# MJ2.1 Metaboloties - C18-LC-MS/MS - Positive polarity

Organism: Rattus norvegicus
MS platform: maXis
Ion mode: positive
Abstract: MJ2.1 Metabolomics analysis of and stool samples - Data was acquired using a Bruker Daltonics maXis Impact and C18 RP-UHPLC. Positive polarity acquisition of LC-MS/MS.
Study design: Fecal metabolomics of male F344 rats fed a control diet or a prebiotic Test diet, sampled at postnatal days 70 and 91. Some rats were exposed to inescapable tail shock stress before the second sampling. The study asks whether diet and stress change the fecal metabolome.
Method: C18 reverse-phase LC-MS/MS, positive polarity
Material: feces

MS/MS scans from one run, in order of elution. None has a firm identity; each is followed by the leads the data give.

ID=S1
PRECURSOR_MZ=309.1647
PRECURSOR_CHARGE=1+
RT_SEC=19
peak 69.0339 8 (C4H5O+)
peak 70.0654 11 (C4H8N+)
peak 72.0811 15 (C4H10N+)
peak 81.0337 16 (C5H5O+)
peak 82.0652 8 (C5H8N+)
peak 84.0444 10 (C4H6NO+)
peak 84.0809 100 (C5H10N+)
peak 85.0286 14 (C4H5O2+)
peak 96.0444 7 (C5H6NO+)
peak 97.0284 10 (C5H5O2+)
peak 98.0600 7 (C5H8NO+)
peak 110.0599 10 (C6H8NO+)
peak 112.1122 12 (C7H14N+)
peak 121.0286 9 (C7H5O2+)
peak 126.0552 11 (C6H8NO2+)
peak 128.0706 77 (C6H10NO2+)
peak 129.1021 10 (C6H13N2O+)
peak 129.1386 11 (C7H17N2+)
peak 130.0862 36 (C6H12NO2+ (*CCCCC(N)C(=O)O))
peak 147.1130 13 (C6H15N2O2+ (*NCCCCC(N)C(=O)O))
peak 149.0123 8
peak 167.0341 7 (C8H7O4+)
peak 185.1282 7 (C9H17N2O2+)
peak 196.0604 7 (C9H10NO4+)
peak 197.0425 9
peak 225.1234 56 (C11H17N2O3+)
peak 226.0713 8
peak 234.1337 7 (C10H20NO5+ (*CCCCNCC(=O)C(O)C(O)C(O)CO))
peak 237.0867 29
peak 239.1601 10 (C9H23N2O5+)
peak 273.1088 8
peak 273.1442 33 (C12H21N2O5+)
peak 274.0916 11
peak 291.1546 19 (C12H23N2O6+)
peak 292.1020 16
peak 309.1658 28 (precursor)
//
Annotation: Likely fructosyl-lysine, NC(CCCCNCC(=O)C(O)C(O)C(O)CO)C(=O)O (C12H24N2O7, [M+H]+). Class: Carboxylic acids and derivatives.
Chance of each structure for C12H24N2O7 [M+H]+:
- fructosyl-lysine, NC(CCCCNCC(=O)C(O)C(O)C(O)CO)C(=O)O 0.75
- other 0.25

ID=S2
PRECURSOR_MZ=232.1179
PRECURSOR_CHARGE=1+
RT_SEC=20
peak 55.0546 4 (C4H7+)
peak 60.0447 4 (C2H6NO+)
peak 69.0701 4 (C5H9+)
peak 70.0654 10 (C4H8N+)
peak 72.0810 65 (C4H10N+)
peak 74.0603 4
peak 84.0808 18 (C5H10N+)
peak 85.0284 4
peak 86.0965 100 (C5H12N+)
peak 87.0315 5
peak 87.0553 10
peak 100.0756 6 (C5H10NO+)
peak 113.9637 6
peak 114.0913 4
peak 115.0868 4
peak 116.0706 7 (C5H10NO2+)
peak 118.0863 6 (C5H12NO2+)
peak 120.0656 4 (C4H10NO3+)
peak 127.0865 12
peak 128.0705 5 (C6H10NO2+)
peak 129.1021 10
peak 130.0864 6 (C6H12NO2+)
peak 131.0578 10
peak 131.9742 4
peak 133.0605 9
peak 150.0913 5 (C9H12NO+)
peak 152.0706 25 (C8H10NO2+)
peak 168.1018 15 (C9H14NO2+)
peak 173.0920 14
peak 186.1121 52 (C9H16NO3+)
peak 196.0962 5 (C10H14NO3+)
peak 198.0757 16 (C9H12NO4+)
peak 204.1228 8 (C9H18NO4+)
peak 214.1069 23 (C10H16NO4+)
peak 215.1041 6
peak 232.1185 30 (precursor)
//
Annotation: The ion is C10H18NO5+. Class: Carboxylic acids and derivatives. This scan alone may not settle the call.

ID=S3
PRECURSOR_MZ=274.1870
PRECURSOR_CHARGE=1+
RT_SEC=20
peak 56.9652 9
peak 60.0449 6 (C2H6NO+)
peak 60.0561 12
peak 70.0654 60 (C4H8N+)
peak 72.0811 33 (C4H10N+)
peak 74.0603 6 (C3H8NO+)
peak 84.0446 13 (C4H6NO+)
peak 84.0808 46 (C5H10N+)
peak 86.0966 25 (C5H12N+)
peak 97.0284 5 (C5H5O2+)
peak 112.0504 15 (C4H6N3O+)
peak 112.0868 8 (C5H10N3+)
peak 115.0867 7 (C5H11N2O+)
peak 116.0707 34 (C5H10NO2+)
peak 118.0863 5 (C5H12NO2+)
peak 121.0648 14 (C8H9O+)
peak 125.0709 11 (C6H9N2O+)
peak 129.1020 15 (C6H13N2O+)
peak 130.0864 16 (C6H12NO2+)
peak 131.0815 9 (C5H11N2O2+)
peak 137.0459 51 (C5H5N4O+)
peak 138.0497 9
peak 139.0504 10
peak 141.0659 15 (C6H9N2O2+)
peak 142.0975 7 (C6H12N3O+)
peak 147.1129 10 (C6H15N2O2+)
peak 156.9808 8
peak 158.0926 12 (C6H12N3O2+)
peak 174.9914 93
peak 175.1190 56 (C6H15N4O2+)
peak 193.0019 100
peak 202.0390 5
peak 211.0124 8
peak 215.1395 8 (C10H19N2O3+)
peak 257.1598 10 (C11H21N4O3+)
peak 274.1873 81 (precursor)
//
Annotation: Best ion formula, uncertain: C11H24N5O3+. Class: Carboxylic acids and derivatives.

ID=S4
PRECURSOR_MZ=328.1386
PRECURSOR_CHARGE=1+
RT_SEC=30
peak 69.0337 8 (C4H5O+)
peak 70.0654 22 (C4H8N+)
peak 72.0810 36 (C4H10N+)
peak 84.0443 6 (C4H6NO+)
peak 84.0807 12 (C5H10N+)
peak 85.0283 8 (C4H5O2+)
peak 86.0964 9 (C5H12N+)
peak 91.0542 7 (C7H7+)
peak 97.0284 10 (C5H5O2+)
peak 110.0711 8
peak 116.0706 32 (C5H10NO2+)
peak 120.0808 42 (C8H10N+)
peak 127.0388 9 (C6H7O3+)
peak 127.0867 12
peak 132.0807 28 (C9H10N+)
peak 141.1022 17
peak 143.0573 7
peak 161.0687 3
peak 166.0862 35 (C9H12NO2+)
peak 169.0970 16
peak 178.0860 11 (C10H12NO2+)
peak 186.1238 83
peak 198.0910 9 (C13H12NO+)
peak 201.0189 15
peak 214.1185 21
peak 219.0287 10
peak 229.0134 7
peak 244.0967 18 (C14H14NO3+)
peak 246.1127 10 (C14H16NO3+)
peak 264.1227 49 (C14H18NO4+)
peak 282.1336 8 (C14H20NO5+)
peak 292.1173 76 (C15H18NO5+)
peak 293.1209 3
peak 310.0916 4
peak 310.1277 100 (C15H20NO6+)
peak 311.1312 7
//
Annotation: C15H22NO7+; most likely C15H21NO7 as [M+H]+. No structure assigned.

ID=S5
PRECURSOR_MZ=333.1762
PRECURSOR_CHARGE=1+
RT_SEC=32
peak 60.0448 52 (C2H6NO+)
peak 70.0654 9 (C4H8N+)
peak 72.0810 9 (C4H10N+)
peak 81.0334 6 (C5H5O+)
peak 84.0444 7 (C4H6NO+)
peak 84.0808 10 (C5H10N+)
peak 86.0965 100 (C5H12N+)
peak 87.0554 15 (C3H7N2O+)
peak 87.0999 6
peak 90.0550 9 (C3H8NO2+)
peak 102.0549 7 (C4H8NO2+)
peak 115.0502 21 (C4H7N2O2+)
peak 120.0807 10 (C8H10N+)
peak 129.0658 7 (C5H9N2O2+)
peak 129.1021 7 (C6H13N2O+)
peak 132.1018 9 (C6H14NO2+)
peak 148.0606 6 (C5H10NO4+)
peak 156.0770 6 (C6H10N3O2+)
peak 157.0607 29 (C6H9N2O3+)
peak 157.1336 19 (C8H17N2O+)
peak 167.0453 8 (C7H7N2O3+)
peak 173.1284 10 (C8H17N2O2+)
peak 174.0873 21 (C6H12N3O3+)
peak 183.1129 7 (C9H15N2O2+)
peak 185.0556 13 (C7H9N2O4+)
peak 197.1282 7 (C10H17N2O2+)
peak 201.0865 12 (C8H13N2O4+)
peak 201.1231 8 (C9H17N2O3+)
peak 202.0819 47 (C7H12N3O4+)
peak 215.1388 24 (C10H19N2O3+)
peak 219.1339 8 (C9H19N2O4+)
peak 229.1181 9 (C10H17N2O4+)
peak 243.1329 9 (C11H19N2O4+)
peak 270.1441 27 (C12H20N3O4+)
peak 315.1669 6 (C13H23N4O5+)
peak 316.1503 8 (C13H22N3O6+)
//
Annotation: Tentatively Leu-Asn-Ser, CC(C)CC(N)C(=O)NC(CC(N)=O)C(=O)NC(CO)C(=O)O or a related isomer (C13H24N4O6, [M+H]+).

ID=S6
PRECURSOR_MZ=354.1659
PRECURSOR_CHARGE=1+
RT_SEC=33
peak 52.0242 4
peak 56.0498 4
peak 60.0558 5
peak 70.0654 21 (C4H8N+)
peak 72.0810 22 (C4H10N+)
peak 74.0602 36 (C3H8NO+)
peak 84.0444 11 (C4H6NO+)
peak 84.0808 35 (C5H10N+)
peak 86.0965 31 (C5H12N+)
peak 87.0546 5 (C3H7N2O+)
peak 100.0758 19 (C5H10NO+)
peak 101.0708 8 (C4H9N2O+)
peak 110.0712 9 (C5H8N3+)
peak 120.0806 9 (C8H10N+)
peak 121.0834 5
peak 122.0714 21 (C6H8N3+)
peak 123.0789 5
peak 127.0866 10 (C6H11N2O+)
peak 129.1021 11 (C6H13N2O+)
peak 130.0869 7 (C6H12NO2+)
peak 132.9582 5
peak 136.0754 43 (C8H10NO+)
peak 141.9420 4
peak 145.0972 100 (C6H13N2O2+)
peak 147.0585 26
peak 152.0707 5 (C8H10NO2+)
peak 161.8572 5
peak 165.0547 27 (C9H9O3+)
peak 167.9577 5
peak 173.0924 51 (C7H13N2O3+)
peak 182.0810 51 (C9H12NO3+)
peak 210.1121 5 (C11H16NO3+)
peak 224.0886 32 (C6H14N3O6+)
peak 242.0744 9
peak 354.1631 9 (precursor)
//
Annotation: Tentatively Ala-Thr-Tyr, CC(N)C(=O)NC(C(=O)NC(Cc1ccc(O)cc1)C(=O)O)C(C)O or a related isomer (C16H23N3O6, [M+H]+).
Chance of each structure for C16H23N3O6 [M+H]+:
- Thr-Ala-Tyr, CC(NC(=O)C(N)C(C)O)C(=O)NC(Cc1ccc(O)cc1)C(=O)O 0.10
- Ala-Thr-Tyr, CC(N)C(=O)NC(C(=O)NC(Cc1ccc(O)cc1)C(=O)O)C(C)O 0.10
- other 0.80

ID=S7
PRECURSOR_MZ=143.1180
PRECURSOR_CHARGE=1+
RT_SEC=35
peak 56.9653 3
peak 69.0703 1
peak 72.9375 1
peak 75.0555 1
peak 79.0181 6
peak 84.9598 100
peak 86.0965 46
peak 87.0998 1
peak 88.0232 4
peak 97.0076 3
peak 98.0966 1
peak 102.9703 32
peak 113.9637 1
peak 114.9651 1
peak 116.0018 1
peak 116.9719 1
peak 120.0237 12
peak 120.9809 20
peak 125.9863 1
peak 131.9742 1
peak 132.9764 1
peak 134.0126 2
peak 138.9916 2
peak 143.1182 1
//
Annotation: Best ion formula, uncertain: C7H15N2O+. This scan alone may not settle the call. Some main peaks are unassigned, so the spectrum may be mixed.

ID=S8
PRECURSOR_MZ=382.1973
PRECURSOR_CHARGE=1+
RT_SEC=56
peak 60.0449 7 (C2H6NO+)
peak 72.0811 15 (C4H10N+)
peak 74.0602 6 (C3H8NO+)
peak 84.0445 4
peak 84.0807 4 (C5H10N+)
peak 85.0416 3
peak 86.0963 5 (C5H12N+)
peak 101.0711 15 (C4H9N2O+)
peak 102.0553 5 (C4H8NO2+)
peak 105.0658 4
peak 120.0809 7 (C8H10N+)
peak 128.1071 6 (C7H14NO+)
peak 129.1021 5 (C6H13N2O+)
peak 131.0371 3
peak 136.0758 5 (C8H10NO+)
peak 166.0864 4
peak 173.1285 100 (C8H17N2O2+)
peak 189.1193 3
peak 201.1230 14 (C9H17N2O3+)
peak 216.0985 5 (C8H14N3O4+)
//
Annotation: Tentatively Thr-Val-Tyr, CC(C)C(NC(=O)C(N)C(C)O)C(=O)NC(Cc1ccc(O)cc1)C(=O)O or a related isomer (C18H27N3O6, [M+H]+).
Chance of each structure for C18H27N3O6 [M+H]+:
- Thr-Val-Tyr, CC(C)C(NC(=O)C(N)C(C)O)C(=O)NC(Cc1ccc(O)cc1)C(=O)O 0.20
- Val-Thr-Tyr, CC(C)C(N)C(=O)NC(C(=O)NC(Cc1ccc(O)cc1)C(=O)O)C(C)O 0.05
- Ser-Ile-Tyr, CCC(C)C(NC(=O)C(N)CO)C(=O)NC(Cc1ccc(O)cc1)C(=O)O 0.05
- other 0.70

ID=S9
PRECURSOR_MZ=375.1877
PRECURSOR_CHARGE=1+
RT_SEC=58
peak 56.8971 3
peak 70.0655 4
peak 72.0810 16 (C4H10N+)
peak 84.0445 3
peak 84.0811 6 (C5H10N+)
peak 86.0966 100 (C5H12N+)
peak 87.1002 6
peak 102.0549 13 (C4H8NO2+)
peak 129.1022 4
peak 130.0859 4
peak 132.1020 17 (C6H14NO2+)
peak 141.0659 13 (C6H9N2O2+)
peak 143.1174 17 (C7H15N2O+)
peak 145.0979 4 (C6H13N2O2+)
peak 159.0763 26 (C6H11N2O3+)
peak 173.0919 6 (C7H13N2O3+)
peak 181.0603 6 (C8H9N2O3+)
peak 187.0719 6 (C7H11N2O4+)
peak 189.1236 22 (C8H17N2O3+)
peak 199.1806 18 (C11H23N2O+)
peak 227.1754 7 (C12H23N2O2+)
peak 358.1546 3
//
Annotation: C15H27N4O7+; most likely C15H26N4O7 as [M+H]+. No structure assigned. Class: Polypeptides.

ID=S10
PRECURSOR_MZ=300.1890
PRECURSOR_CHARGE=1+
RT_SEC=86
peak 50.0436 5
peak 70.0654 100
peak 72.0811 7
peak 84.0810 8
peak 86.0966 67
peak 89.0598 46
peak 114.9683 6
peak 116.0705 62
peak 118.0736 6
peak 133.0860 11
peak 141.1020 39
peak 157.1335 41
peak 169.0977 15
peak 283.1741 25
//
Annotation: Fragments with one fitting formula: 157.1335 C8H17N2O+, 133.0860 C6H13O3+, 116.0705 C5H10NO2+, 89.0598 C4H9O2+, 86.0966 C5H12N+, 84.0810 C5H10N+, 72.0811 C4H10N+, 70.0654 C4H8N+. Commonly read as 89.0598 (polyethylene glycol unit), 86.0966 (leucine or isoleucine immonium), 70.0654 (proline immonium), though other structures fit. Formula: undetermined. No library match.

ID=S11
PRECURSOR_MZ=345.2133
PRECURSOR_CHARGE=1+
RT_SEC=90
peak 50.9563 7
peak 53.8960 5
peak 70.0655 30 (C4H8N+)
peak 72.0812 31 (C4H10N+)
peak 84.0446 7 (C4H6NO+)
peak 84.0811 7 (C5H10N+)
peak 86.0964 84 (C5H12N+)
peak 111.8806 7
peak 116.0706 11 (C5H10NO2+)
peak 129.1026 11 (C6H13N2O+)
peak 136.0755 16 (C8H10NO+)
peak 141.1019 13 (C7H13N2O+)
peak 150.1845 6
peak 155.1185 12 (C8H15N2O+)
peak 183.1133 7 (C9H15N2O2+)
peak 200.1389 100 (C9H18N3O2+)
peak 228.1337 10 (C10H18N3O3+)
peak 228.8138 8
peak 264.0167 7
peak 279.7800 8
peak 282.0288 10
//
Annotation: Tentatively Asn-Ile-Val, CCC(C)C(NC(=O)C(N)CC(N)=O)C(=O)NC(C(=O)O)C(C)C or a related isomer (C15H28N4O5, [M+H]+).
Chance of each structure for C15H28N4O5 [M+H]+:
- Asn-Ile-Val, CCC(C)C(NC(=O)C(N)CC(N)=O)C(=O)NC(C(=O)O)C(C)C 0.29
- Asn-Leu-Val, CC(C)CC(NC(=O)C(N)CC(N)=O)C(=O)NC(C(=O)O)C(C)C 0.07
- other 0.64

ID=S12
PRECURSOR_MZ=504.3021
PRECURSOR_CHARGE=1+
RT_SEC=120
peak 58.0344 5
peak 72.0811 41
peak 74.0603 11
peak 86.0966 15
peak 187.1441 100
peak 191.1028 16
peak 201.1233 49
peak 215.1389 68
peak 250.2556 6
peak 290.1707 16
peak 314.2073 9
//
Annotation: Fragments with one fitting formula: 86.0966 C5H12N+, 74.0603 C3H8NO+, 72.0811 C4H10N+. Formula: undetermined. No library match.

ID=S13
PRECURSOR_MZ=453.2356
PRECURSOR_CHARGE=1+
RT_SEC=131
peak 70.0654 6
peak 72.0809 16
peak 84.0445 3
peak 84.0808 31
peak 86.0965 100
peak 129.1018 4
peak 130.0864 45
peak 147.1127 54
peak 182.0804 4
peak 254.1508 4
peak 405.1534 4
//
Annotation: Fragments with one fitting formula: 147.1127 C6H15N2O2+, 130.0864 C6H12NO2+, 86.0965 C5H12N+, 84.0808 C5H10N+, 72.0809 C4H10N+, 70.0654 C4H8N+. Commonly read as 86.0965 (leucine or isoleucine immonium), 84.0808 (lysine or pipecolate immonium), though other structures fit. Formula: undetermined. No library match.

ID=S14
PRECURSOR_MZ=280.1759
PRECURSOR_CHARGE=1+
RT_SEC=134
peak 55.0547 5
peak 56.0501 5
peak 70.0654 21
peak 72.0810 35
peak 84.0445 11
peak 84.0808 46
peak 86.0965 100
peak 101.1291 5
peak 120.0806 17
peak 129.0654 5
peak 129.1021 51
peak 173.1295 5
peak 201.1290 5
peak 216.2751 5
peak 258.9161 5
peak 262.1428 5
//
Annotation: Fragments with one fitting formula: 86.0965 C5H12N+, 84.0808 C5H10N+, 72.0810 C4H10N+, 70.0654 C4H8N+, 56.0501 C3H6N+. Commonly read as 86.0965 (leucine or isoleucine immonium), 84.0808 (lysine or pipecolate immonium), 70.0654 (proline immonium), though other structures fit. Formula: undetermined. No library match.

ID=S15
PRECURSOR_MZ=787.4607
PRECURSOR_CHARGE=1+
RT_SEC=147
peak 147.8512 1
peak 313.8409 1
peak 387.2139 14 (C21H32NaO5+)
peak 388.2173 2
peak 405.2247 100 (C21H34NaO6+)
peak 406.2288 11
peak 455.1585 1
peak 493.7203 1
peak 710.3710 1
//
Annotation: Best ion formula, uncertain: C42H68NaO12+.
